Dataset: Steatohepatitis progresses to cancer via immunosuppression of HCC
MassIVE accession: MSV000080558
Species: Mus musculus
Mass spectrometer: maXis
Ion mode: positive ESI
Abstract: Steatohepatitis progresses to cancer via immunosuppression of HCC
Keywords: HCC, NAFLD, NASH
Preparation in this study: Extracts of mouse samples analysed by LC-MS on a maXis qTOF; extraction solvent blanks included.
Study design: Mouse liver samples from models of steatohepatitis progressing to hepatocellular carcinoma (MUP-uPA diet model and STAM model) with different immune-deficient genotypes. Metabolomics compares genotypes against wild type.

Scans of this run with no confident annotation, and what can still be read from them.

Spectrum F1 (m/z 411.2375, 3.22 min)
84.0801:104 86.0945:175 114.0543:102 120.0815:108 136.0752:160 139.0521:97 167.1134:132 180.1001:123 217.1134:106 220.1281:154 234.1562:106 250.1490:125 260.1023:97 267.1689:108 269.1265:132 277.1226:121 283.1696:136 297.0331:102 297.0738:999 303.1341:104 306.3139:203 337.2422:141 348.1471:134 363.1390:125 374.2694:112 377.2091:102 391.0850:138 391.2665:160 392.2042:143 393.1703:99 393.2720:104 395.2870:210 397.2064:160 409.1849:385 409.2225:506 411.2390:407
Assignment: Fragments with one fitting formula: 114.0543 C5H8NO2+, 84.0801 C5H10N+. No confident formula. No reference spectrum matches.

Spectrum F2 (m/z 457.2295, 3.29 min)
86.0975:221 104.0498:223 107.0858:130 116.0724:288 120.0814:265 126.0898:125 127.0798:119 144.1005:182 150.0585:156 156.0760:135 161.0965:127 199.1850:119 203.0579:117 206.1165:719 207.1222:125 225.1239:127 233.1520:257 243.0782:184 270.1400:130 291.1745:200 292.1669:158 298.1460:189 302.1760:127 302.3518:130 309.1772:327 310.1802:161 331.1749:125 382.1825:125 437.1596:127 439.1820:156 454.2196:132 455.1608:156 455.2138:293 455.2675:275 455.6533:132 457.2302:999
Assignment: Fragments with one fitting formula: 156.0760 C6H10N3O2+, 120.0814 C8H10N+, 107.0858 C8H11+, 104.0498 C7H6N+. No confident formula. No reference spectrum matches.

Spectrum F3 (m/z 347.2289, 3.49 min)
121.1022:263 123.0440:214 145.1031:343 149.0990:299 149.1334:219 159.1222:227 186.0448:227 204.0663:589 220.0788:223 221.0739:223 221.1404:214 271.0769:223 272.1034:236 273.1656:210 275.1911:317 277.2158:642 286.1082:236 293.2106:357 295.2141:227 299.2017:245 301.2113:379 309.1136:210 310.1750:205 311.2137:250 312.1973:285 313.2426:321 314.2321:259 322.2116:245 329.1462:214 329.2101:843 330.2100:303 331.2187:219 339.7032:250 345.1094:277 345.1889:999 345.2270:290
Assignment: Fragments with one fitting formula: 123.0440 C7H7O2+. No confident formula. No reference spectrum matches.

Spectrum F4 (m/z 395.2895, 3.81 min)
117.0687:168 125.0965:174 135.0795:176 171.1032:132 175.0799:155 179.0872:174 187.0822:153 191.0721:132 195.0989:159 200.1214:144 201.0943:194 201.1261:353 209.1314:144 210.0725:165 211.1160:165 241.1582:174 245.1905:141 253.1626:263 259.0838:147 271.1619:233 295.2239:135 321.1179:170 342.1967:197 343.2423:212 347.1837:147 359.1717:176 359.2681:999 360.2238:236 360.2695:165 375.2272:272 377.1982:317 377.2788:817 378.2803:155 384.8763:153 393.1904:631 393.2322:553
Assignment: Neutral losses: H2O to 377.2788, 2 H2O to 359.2681. Fragments with one fitting formula: 125.0965 C8H13O+. No confident formula. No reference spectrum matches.

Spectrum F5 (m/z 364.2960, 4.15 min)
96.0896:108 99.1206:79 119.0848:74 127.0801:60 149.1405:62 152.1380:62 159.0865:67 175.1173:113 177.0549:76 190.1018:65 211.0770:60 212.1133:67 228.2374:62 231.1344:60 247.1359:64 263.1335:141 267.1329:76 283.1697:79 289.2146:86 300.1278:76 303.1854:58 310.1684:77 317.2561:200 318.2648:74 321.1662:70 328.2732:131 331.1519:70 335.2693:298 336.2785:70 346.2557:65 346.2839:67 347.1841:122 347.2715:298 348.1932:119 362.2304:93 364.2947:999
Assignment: Fragments with one fitting formula: 119.0848 C9H11+. No confident formula. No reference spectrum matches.

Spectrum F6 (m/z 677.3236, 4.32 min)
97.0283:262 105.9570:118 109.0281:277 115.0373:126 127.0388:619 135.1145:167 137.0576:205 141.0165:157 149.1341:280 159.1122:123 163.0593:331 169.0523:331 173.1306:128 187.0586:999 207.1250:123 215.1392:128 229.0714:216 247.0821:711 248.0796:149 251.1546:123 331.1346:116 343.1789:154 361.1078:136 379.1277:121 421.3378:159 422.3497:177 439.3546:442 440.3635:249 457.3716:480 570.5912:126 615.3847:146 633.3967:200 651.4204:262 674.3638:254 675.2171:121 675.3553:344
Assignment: Fragments with one fitting formula: 127.0388 C6H7O3+, 97.0283 C5H5O2+. No confident formula. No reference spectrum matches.

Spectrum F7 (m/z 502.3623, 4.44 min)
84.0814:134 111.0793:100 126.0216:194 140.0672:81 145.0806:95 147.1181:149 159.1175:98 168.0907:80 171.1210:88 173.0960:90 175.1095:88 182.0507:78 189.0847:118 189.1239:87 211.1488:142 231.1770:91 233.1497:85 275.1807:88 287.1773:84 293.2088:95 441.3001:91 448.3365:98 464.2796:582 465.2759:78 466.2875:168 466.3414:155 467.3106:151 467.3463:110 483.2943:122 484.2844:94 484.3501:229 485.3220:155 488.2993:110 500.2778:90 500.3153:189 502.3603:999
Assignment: Neutral losses: H2O to 484.3501, 2 H2O to 466.3414. Fragments with one fitting formula: 84.0814 C5H10N+. No confident formula. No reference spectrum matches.

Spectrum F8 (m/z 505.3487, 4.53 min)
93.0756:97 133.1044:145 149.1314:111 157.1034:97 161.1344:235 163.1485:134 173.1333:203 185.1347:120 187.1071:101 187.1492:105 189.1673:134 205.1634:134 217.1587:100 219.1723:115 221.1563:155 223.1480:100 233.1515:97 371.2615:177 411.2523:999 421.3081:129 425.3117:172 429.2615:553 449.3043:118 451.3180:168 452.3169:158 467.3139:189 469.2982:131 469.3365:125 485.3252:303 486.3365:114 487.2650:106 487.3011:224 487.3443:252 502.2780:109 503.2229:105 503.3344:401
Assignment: Neutral losses: 3 H2O to 451.3180. Fragments with one fitting formula: 163.1485 C12H19+. No confident formula. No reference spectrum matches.

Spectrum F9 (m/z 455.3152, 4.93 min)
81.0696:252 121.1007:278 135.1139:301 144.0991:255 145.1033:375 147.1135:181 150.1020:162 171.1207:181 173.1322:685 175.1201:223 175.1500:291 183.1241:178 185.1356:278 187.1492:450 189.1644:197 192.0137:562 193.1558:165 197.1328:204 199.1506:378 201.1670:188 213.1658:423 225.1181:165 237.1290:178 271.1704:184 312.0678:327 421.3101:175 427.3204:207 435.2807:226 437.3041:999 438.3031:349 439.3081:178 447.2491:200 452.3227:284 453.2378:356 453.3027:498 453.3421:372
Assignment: Ion formula C29H43O4+; adduct and structure open.

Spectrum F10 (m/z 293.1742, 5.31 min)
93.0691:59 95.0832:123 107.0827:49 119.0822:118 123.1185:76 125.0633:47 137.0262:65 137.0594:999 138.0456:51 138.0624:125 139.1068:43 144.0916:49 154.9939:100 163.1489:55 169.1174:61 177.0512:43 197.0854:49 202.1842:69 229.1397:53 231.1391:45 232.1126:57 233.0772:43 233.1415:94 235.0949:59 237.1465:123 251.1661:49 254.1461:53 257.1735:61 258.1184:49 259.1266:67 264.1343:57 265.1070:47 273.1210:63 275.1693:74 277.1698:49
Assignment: C17H25O4+; most likely C17H24O4 as [M+H]+. No structure assigned.
Peak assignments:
93.0691 C7H9+
137.0594 C8H9O2+
163.1489 C12H19+

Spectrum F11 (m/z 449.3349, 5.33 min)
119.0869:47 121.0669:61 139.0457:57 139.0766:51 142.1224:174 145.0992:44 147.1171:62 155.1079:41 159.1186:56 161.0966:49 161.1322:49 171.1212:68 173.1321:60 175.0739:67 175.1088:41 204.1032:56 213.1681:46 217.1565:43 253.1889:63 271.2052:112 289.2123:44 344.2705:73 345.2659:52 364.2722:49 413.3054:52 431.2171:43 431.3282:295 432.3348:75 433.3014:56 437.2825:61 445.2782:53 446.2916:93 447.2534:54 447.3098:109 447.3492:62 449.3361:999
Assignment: Best ion formula, uncertain: C26H45N2O4+. This scan alone may not settle the call.

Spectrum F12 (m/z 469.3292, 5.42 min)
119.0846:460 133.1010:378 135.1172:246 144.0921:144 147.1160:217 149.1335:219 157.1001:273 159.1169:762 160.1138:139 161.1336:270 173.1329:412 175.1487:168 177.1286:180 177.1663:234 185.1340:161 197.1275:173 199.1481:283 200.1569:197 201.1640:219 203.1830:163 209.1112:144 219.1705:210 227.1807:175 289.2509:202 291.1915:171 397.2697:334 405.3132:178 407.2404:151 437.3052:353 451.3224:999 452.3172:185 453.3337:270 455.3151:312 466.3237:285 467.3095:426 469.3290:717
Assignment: Best ion formula, uncertain: C30H45O4+. This scan alone may not settle the call.

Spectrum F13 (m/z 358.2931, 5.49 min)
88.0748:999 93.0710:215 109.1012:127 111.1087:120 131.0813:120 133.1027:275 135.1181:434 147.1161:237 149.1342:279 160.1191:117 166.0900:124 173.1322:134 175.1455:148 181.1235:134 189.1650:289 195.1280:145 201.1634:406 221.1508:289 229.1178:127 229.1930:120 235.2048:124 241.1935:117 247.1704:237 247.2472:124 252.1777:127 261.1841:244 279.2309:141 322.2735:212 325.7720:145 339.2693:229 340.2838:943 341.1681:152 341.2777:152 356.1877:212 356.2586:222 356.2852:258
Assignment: Best ion formula, uncertain: C20H40NO4+. This scan alone may not settle the call.

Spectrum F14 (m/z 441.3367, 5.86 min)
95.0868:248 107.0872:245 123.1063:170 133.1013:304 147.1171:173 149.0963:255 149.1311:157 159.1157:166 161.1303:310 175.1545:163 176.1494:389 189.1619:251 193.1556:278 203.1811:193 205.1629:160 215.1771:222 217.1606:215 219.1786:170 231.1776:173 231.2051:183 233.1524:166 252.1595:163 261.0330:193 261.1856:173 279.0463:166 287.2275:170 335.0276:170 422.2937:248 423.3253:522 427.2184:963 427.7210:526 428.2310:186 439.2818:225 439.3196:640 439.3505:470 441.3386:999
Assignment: Best ion formula, uncertain: C29H45O3+.

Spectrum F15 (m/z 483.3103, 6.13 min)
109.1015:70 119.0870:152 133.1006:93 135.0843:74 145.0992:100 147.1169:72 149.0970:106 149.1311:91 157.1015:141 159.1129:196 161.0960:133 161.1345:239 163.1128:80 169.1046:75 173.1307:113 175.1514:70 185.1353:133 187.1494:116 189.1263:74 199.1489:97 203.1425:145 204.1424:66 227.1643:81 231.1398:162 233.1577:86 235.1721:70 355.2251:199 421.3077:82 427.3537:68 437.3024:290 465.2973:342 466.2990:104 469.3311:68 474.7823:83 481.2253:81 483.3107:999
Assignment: Best ion formula, uncertain: C30H43O5+. This ion alone may not settle the call.

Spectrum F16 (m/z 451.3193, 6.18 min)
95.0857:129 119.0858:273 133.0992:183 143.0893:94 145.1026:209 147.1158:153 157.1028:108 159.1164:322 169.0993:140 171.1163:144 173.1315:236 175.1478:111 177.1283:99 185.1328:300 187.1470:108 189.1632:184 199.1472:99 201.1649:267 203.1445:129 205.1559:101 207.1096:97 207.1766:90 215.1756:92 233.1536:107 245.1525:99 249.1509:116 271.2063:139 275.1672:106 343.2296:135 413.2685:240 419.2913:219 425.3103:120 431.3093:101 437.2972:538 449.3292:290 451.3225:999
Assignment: Best ion formula, uncertain: C30H43O3+. This ion alone may not settle the call.
